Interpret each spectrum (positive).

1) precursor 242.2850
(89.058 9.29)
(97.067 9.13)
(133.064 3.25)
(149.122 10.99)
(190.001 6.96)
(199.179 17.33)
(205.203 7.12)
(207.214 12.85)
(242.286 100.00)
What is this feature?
Ion formula C16H36N+; adduct and structure open. A better scan would help confirm this. It comes off at 7.2 min.

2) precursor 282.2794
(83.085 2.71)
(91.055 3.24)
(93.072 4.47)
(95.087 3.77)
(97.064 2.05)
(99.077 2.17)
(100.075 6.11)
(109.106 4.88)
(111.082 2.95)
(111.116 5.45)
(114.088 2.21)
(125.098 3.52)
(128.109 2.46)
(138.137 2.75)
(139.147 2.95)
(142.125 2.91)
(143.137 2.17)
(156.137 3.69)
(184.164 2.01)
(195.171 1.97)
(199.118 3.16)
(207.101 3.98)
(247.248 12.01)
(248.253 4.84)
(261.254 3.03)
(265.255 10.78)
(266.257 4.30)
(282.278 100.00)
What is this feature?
Ion formula C18H36NO+; adduct and structure open. It comes off at 7.3 min.

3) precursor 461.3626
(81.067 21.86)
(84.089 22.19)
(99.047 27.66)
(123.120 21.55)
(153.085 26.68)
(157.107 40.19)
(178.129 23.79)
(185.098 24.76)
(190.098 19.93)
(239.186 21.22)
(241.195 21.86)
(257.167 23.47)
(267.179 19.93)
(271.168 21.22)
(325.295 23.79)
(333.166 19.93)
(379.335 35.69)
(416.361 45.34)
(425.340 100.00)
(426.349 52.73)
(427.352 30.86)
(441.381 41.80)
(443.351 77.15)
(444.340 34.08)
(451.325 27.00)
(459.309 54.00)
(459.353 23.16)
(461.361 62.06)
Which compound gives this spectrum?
Best ion formula, uncertain: C29H49O4+. Some main peaks are unassigned, so the spectrum may be mixed. It comes off at 7.3 min.

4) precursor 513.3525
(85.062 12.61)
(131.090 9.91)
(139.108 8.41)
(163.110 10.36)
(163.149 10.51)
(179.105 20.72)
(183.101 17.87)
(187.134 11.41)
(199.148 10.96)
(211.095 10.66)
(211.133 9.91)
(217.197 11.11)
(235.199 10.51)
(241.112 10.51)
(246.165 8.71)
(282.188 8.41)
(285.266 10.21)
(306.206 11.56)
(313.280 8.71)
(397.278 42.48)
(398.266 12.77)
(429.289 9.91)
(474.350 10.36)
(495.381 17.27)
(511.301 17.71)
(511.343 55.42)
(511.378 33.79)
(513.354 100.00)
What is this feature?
Best ion formula, uncertain: C30H50NaO5+. A better scan would help confirm this. It comes off at 7.3 min.

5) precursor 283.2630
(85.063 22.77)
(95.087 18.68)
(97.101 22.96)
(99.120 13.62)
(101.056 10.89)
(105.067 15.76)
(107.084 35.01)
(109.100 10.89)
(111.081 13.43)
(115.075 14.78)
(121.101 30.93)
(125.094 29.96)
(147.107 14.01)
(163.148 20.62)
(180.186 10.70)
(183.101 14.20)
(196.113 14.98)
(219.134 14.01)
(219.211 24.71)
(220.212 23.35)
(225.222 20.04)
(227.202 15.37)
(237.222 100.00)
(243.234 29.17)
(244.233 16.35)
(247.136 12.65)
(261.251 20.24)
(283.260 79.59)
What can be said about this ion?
Losses from the precursor: C2H6O to 237.222, C4H8 to 227.202. Low-mass fragments fit 111.081 C7H11O+, 97.101 C7H13+. Formula: undetermined. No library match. It comes off at 7.3 min.

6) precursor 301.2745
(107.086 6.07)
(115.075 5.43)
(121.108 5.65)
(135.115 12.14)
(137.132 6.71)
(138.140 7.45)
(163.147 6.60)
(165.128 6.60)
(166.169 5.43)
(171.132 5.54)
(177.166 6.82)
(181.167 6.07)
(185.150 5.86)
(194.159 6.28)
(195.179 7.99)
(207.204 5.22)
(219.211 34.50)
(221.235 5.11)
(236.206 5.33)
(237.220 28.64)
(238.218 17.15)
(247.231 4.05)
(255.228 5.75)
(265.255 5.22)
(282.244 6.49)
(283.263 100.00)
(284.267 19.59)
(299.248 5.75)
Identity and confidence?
Best ion formula, uncertain: C18H37O3+. It comes off at 7.3 min.
Possible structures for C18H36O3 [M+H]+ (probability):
  2-hydroxyoctadecanoate, CCCCCCCCCCCCCCCCC(O)C(=O)O 0.23
  9-hydroxy-octadecanoate, CCCCCCCCCC(O)CCCCCCCC(=O)O 0.04
  2-Hydroxyethyl palmitate, CCCCCCCCCCCCCCCC(=O)OCCO 0.03
  not listed 0.70
Peak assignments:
  m/z 107.086 C8H11+ loss of C10H26O3
  m/z 115.075 C6H11O2+ loss of C12H26O
  m/z 135.115 C10H15+ loss of C8H22O3
  m/z 137.132 C10H17+ loss of C8H20O3
  m/z 163.147 C12H19+ loss of C6H18O3
  m/z 165.128 C11H17O+ loss of C7H20O2
  m/z 219.211 C16H27+ loss of C2H10O3
  m/z 237.220 C16H29O+ loss of C2H8O2
  m/z 283.263 C18H35O2+ loss of H2O

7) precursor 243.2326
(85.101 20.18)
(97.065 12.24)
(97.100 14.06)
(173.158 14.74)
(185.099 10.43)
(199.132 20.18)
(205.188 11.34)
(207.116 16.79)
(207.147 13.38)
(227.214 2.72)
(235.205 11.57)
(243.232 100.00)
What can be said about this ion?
Best ion formula, uncertain: C15H31O2+. It comes off at 7.3 min.

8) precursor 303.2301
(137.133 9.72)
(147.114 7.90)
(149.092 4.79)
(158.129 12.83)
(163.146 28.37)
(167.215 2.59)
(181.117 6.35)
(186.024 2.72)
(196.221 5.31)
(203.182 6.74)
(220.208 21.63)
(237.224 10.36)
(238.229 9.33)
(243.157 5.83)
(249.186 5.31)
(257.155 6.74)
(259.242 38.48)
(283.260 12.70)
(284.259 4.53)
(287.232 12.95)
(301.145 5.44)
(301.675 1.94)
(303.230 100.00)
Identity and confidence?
Best ion formula, uncertain: C20H31O2+. A better scan would help confirm this. It comes off at 7.4 min.

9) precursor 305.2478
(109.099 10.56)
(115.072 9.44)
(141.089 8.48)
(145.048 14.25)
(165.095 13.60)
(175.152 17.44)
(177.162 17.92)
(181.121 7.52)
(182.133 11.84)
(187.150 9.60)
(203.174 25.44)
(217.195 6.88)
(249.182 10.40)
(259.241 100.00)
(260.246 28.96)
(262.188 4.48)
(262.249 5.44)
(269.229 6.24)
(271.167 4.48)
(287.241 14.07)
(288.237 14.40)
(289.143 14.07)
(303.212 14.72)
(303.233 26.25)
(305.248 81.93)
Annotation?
Ion formula C20H33O2+; adduct and structure open. It comes off at 7.4 min.

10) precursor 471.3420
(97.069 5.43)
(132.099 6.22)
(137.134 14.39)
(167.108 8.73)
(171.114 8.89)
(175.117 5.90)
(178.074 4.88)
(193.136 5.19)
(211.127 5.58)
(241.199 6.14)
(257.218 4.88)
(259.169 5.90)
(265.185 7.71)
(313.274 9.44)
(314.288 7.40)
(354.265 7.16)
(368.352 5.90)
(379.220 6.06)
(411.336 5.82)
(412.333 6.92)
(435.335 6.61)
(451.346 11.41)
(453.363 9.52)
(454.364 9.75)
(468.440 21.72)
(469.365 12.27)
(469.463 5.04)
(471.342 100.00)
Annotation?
Best ion formula, uncertain: C30H47O4+. A better scan would help confirm this. It comes off at 7.4 min.

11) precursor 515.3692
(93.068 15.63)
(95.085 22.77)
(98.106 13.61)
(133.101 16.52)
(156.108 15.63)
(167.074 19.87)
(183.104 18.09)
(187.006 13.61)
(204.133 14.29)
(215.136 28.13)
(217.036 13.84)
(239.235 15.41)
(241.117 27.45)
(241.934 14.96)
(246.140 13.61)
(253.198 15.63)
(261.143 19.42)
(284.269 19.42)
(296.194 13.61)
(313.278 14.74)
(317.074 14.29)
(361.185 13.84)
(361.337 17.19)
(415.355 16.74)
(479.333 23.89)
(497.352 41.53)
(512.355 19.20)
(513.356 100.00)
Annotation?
Best ion formula, uncertain: C30H52NaO5+. This spectrum alone may not be enough to confirm it. It comes off at 7.4 min.

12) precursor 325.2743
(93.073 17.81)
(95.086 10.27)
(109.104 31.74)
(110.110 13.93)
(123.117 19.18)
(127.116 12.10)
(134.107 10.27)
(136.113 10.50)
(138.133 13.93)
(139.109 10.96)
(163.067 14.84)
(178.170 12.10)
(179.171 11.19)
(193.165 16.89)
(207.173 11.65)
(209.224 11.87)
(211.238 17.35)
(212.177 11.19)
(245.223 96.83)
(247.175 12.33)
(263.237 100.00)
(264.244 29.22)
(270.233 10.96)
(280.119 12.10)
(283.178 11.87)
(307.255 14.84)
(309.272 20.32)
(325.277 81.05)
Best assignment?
Low-mass fragments fit 123.117 C9H15+, 95.086 C7H11+. Formula: undetermined. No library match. It comes off at 7.4 min.

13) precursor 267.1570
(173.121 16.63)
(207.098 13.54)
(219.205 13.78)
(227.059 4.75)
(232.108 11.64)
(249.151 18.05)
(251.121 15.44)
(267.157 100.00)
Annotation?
Best ion formula, uncertain: C13H24NaO4+. A better scan would help confirm this. It comes off at 7.4 min.

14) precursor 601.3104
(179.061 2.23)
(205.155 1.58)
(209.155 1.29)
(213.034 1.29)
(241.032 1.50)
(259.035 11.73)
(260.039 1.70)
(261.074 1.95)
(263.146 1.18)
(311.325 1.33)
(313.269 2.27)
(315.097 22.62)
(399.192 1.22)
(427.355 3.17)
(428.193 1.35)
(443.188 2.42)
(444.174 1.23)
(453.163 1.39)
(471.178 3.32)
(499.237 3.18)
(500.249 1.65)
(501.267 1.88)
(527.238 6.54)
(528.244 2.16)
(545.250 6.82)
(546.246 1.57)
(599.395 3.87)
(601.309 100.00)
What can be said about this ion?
Ion C28H51NaO10P+, likely [M+Na]+ of C28H51O10P; structure open. A better scan would help confirm this. It comes off at 7.5 min.
Peak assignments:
  m/z 205.155 C12H22NaO+
  m/z 209.155 C13H21O2+
  m/z 241.032 C8H10NaO7+
  m/z 263.146 C12H23O6+
  m/z 427.355 C27H48NaO2+ loss of CH3O8P
  m/z 471.178 C20H33NaO9P+ loss of C8H18O
  m/z 527.238 C24H41NaO9P+ loss of C4H10O
  m/z 545.250 C24H43NaO10P+ loss of C4H8
  m/z 601.309 precursor

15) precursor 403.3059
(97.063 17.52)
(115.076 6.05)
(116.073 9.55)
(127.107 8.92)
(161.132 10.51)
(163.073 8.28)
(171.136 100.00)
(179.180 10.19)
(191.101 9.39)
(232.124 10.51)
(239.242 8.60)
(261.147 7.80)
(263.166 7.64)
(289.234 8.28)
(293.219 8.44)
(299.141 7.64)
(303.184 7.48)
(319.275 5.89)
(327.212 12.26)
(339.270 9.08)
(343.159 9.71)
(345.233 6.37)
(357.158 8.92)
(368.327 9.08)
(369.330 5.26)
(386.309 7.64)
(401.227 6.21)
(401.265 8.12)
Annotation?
Best ion formula, uncertain: C22H43O6+. Some main peaks are unassigned, so the spectrum may be mixed. It comes off at 7.5 min.

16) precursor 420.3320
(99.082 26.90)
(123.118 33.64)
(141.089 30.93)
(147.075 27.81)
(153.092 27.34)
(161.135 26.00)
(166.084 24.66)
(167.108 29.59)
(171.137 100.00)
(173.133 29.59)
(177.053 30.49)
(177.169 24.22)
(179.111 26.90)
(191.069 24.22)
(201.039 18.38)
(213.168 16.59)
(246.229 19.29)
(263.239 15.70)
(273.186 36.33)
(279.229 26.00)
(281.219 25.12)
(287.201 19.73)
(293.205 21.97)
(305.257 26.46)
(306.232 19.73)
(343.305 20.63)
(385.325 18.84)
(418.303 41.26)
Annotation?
Best ion formula, uncertain: C22H46NO6+. A better scan would help confirm this. It comes off at 7.5 min.

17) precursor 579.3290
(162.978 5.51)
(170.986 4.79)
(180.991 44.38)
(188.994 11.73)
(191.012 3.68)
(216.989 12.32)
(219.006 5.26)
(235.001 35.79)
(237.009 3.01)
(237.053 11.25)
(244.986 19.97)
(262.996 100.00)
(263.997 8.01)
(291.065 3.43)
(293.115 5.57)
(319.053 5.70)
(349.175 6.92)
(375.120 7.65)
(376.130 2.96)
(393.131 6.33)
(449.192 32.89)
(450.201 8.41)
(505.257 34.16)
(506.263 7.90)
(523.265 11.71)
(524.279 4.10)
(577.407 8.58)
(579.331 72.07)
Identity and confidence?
Best ion formula, uncertain: C28H52O10P+. It comes off at 7.5 min.
Peak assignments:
  m/z 162.978 C4H4O5P+
  m/z 180.991 C4H6O6P+
  m/z 188.994 C6H6O5P+
  m/z 216.989 C7H6O6P+
  m/z 349.175 C16H30O6P+
  m/z 393.131 C16H26O9P+ loss of C12H26O
  m/z 449.192 C20H34O9P+ loss of C8H18O
  m/z 505.257 C24H42O9P+ loss of C4H10O
  m/z 523.265 C24H44O10P+ loss of C4H8
  m/z 579.331 precursor

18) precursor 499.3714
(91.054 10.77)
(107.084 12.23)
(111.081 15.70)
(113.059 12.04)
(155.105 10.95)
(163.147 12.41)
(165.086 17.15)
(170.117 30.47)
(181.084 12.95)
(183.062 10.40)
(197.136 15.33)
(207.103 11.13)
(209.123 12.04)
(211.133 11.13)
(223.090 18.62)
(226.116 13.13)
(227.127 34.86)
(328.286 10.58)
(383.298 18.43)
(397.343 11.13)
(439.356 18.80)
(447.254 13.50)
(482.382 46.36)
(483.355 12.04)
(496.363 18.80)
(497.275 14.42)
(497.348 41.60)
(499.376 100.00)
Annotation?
Best ion formula, uncertain: C30H52NaO4+. A better scan would help confirm this. It comes off at 7.5 min.

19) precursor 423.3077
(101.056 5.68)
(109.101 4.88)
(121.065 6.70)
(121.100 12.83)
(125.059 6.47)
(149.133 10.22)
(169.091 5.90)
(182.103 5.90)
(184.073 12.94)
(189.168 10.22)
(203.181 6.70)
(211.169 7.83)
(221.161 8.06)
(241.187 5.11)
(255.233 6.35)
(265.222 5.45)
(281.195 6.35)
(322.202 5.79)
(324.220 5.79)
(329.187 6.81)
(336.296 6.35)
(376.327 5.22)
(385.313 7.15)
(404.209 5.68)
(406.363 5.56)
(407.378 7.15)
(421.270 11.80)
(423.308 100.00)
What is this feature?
Low-mass fragments fit 149.133 C11H17+, 109.101 C8H13+. Formula: undetermined. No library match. It comes off at 7.5 min.

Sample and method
Mass spectrometer: maXis
Run type: blank
Data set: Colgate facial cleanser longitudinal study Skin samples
